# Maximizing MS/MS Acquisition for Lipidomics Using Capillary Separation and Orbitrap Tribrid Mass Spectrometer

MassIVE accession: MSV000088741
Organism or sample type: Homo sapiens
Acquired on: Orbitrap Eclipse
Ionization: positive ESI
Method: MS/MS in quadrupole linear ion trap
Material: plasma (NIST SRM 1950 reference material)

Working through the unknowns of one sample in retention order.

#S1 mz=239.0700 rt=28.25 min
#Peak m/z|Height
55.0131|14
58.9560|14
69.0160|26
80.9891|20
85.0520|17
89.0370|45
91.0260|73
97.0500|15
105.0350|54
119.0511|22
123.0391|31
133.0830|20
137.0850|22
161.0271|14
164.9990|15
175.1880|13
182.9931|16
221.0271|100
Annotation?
No annotation.

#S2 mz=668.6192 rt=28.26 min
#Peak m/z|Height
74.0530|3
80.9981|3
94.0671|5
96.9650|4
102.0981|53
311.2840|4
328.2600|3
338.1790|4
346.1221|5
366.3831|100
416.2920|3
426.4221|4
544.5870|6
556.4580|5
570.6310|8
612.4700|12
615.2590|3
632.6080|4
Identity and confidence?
Best ion formula, uncertain: C41H82NO5+.

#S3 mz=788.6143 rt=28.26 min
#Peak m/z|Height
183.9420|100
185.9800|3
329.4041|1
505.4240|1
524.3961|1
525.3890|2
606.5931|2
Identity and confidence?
Best ion formula, uncertain: C44H87NO8P+. A better scan would help confirm this.

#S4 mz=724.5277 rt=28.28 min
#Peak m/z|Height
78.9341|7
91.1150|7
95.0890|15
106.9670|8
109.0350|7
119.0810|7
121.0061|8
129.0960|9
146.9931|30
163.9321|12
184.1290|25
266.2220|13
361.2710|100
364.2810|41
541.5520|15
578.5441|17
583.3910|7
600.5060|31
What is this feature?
Best ion formula, uncertain: C41H75NO7P+.

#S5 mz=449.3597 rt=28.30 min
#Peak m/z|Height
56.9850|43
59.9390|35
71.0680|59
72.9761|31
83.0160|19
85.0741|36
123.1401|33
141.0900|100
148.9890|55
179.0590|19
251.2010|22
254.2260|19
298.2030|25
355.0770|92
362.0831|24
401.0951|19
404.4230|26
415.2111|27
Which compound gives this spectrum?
Best ion formula, uncertain: C26H50NaO4+. This ion alone may not settle the call. Some main peaks are unassigned, so the spectrum may be mixed.

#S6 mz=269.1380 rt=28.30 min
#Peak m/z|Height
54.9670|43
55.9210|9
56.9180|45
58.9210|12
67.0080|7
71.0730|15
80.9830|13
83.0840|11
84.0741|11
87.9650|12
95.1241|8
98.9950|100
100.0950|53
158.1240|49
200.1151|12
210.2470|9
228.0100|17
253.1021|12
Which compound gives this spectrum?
No confident match or formula.

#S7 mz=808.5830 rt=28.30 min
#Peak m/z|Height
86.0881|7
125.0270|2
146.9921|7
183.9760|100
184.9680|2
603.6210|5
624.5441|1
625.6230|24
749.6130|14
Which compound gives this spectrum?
A weak lead: PC 36:2, C44H84NO8P, [M+Na]+. This ion alone may not settle the call. (p = 0.69).
Peaks:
- 183.9760 C4H4NNaO4P+
- 625.6230 C42H82NaO+ loss of C2H2NO7P

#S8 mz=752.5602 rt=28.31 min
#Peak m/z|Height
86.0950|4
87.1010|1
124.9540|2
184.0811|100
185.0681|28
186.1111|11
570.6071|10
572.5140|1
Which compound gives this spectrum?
Best ion formula, uncertain: C43H79NO7P+. A better scan would help confirm this.

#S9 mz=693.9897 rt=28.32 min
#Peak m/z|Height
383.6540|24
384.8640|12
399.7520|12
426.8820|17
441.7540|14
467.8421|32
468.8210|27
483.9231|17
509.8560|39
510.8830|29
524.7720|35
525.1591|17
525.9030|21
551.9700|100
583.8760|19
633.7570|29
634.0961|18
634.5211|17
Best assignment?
Likely inorganic or metal-containing ion. (p = 0.65)

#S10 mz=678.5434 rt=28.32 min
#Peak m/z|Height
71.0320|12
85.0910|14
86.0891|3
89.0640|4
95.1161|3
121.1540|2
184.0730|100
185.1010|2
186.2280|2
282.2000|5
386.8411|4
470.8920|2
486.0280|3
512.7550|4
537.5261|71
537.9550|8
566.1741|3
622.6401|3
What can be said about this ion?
Best ion formula, uncertain: C37H77NO7P+. Class: Glycerophospholipids. (p = 0.74).
Peaks:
- 184.0730 C5H15NO4P+

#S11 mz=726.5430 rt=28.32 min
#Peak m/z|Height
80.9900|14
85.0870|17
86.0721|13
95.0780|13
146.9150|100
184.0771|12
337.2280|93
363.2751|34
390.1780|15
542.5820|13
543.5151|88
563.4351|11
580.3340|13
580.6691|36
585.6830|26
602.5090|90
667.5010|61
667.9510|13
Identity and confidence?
Best ion formula, uncertain: C41H77NO7P+.

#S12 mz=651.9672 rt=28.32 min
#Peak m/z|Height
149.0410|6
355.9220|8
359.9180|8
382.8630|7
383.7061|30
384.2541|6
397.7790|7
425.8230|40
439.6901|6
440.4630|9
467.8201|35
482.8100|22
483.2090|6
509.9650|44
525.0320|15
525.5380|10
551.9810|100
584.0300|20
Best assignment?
Likely inorganic or metal-containing ion. (p = 0.65)

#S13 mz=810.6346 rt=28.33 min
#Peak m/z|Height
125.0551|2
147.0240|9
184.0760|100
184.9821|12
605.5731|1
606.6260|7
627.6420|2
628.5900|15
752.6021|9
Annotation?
Best ion formula, uncertain: C47H89NO7P+. A better scan would help confirm this. (p = 0.77).
Peaks:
- 184.0760 C12H10NO+

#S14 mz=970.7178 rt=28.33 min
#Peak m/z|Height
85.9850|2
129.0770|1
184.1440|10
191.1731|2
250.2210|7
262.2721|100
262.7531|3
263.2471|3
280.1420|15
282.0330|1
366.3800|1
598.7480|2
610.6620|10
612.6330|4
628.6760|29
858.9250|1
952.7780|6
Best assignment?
The ion is C54H100NO13+. A better scan would help confirm this. Some main peaks are unassigned, so the spectrum may be mixed.

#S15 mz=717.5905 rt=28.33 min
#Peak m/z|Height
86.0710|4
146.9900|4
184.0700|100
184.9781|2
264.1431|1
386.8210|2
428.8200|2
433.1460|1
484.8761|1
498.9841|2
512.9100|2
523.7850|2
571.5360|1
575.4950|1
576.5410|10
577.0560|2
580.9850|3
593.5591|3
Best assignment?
The ion is C40H82N2O6P+.

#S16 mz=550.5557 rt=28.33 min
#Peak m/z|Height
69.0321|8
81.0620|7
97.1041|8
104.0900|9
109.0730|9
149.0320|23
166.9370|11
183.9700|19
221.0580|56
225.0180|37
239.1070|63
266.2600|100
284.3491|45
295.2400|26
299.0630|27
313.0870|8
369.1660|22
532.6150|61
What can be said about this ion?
Best ion formula, uncertain: C36H72NO2+.

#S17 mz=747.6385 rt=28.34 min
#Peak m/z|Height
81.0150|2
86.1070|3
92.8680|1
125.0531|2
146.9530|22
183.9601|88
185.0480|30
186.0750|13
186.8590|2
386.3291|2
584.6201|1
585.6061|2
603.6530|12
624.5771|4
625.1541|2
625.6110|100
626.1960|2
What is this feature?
The ion is C42H88N2O6P+. A better scan would help confirm this.

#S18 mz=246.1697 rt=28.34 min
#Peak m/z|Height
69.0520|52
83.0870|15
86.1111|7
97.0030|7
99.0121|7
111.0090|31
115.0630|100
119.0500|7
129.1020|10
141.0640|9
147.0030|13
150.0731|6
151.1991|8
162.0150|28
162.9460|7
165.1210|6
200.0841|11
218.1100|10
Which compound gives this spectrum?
Best ion formula, uncertain: C12H24NO4+.

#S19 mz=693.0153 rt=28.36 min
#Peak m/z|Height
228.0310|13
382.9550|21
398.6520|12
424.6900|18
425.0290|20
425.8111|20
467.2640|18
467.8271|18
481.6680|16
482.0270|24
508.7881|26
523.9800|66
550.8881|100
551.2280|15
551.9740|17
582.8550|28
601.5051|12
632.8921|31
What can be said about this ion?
Likely inorganic or metal-containing ion. (p = 0.65)

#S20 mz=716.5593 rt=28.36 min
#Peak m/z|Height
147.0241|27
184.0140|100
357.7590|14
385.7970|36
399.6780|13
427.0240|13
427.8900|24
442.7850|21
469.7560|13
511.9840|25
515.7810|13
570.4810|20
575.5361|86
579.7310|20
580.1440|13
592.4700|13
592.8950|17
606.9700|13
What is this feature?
Best ion formula, uncertain: C40H79NO7P+. Some main peaks are unassigned, so the spectrum may be mixed.

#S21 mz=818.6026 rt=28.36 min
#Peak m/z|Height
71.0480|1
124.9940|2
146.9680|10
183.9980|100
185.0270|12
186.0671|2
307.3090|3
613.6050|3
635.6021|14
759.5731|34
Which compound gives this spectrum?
Best ion formula, uncertain: C48H85NO7P+. A better scan would help confirm this. Some main peaks are unassigned, so the spectrum may be mixed.

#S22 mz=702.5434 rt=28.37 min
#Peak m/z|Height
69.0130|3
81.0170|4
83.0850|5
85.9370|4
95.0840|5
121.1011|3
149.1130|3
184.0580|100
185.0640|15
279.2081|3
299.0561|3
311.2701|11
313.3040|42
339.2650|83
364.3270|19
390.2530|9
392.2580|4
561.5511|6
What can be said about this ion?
The ion is C39H77NO7P+. A better scan would help confirm this.

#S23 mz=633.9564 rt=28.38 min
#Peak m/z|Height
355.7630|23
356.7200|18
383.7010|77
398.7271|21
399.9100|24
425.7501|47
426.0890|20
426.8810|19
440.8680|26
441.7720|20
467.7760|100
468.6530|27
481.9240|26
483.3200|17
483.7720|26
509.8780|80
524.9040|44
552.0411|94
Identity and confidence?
Likely inorganic or metal-containing ion. (p = 0.65)

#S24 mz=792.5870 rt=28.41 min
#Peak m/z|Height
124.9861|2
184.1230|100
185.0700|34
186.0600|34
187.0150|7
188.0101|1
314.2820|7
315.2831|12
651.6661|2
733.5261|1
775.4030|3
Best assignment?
Best ion formula, uncertain: C46H83NO7P+. A better scan would help confirm this.

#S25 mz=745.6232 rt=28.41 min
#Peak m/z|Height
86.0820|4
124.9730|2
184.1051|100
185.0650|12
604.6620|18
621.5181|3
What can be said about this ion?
Best ion formula, uncertain: C42H86N2O6P+. A better scan would help confirm this. Some main peaks are unassigned, so the spectrum may be mixed.
